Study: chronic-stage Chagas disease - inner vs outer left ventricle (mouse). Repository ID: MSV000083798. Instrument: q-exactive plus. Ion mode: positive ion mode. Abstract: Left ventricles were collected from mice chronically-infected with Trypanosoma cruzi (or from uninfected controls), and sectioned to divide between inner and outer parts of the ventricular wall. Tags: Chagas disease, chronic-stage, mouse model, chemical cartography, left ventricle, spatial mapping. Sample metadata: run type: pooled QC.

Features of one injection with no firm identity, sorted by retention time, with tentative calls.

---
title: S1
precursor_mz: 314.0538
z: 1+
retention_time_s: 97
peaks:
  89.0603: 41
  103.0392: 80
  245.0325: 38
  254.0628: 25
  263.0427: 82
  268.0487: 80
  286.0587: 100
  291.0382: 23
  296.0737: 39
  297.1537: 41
Mass differences fit CH2O2 to 268.0487. By mass alone: 103.0392 C4H7O3+, 89.0603 C4H9O2+. Commonly read as 89.0603 (polyethylene glycol unit), though other structures fit.

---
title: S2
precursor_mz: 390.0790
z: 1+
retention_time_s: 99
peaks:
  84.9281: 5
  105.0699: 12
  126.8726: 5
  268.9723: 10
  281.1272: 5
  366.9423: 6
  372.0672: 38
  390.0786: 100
Composition C13H21KNO10+; not identified further. This ion alone may not settle the call.

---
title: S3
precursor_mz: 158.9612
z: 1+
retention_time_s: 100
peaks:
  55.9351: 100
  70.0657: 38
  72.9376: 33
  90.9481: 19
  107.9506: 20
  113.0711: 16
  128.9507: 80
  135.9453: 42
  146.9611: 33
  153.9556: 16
Likely inorganic or metal-containing ion. Estimated probability 0.80.
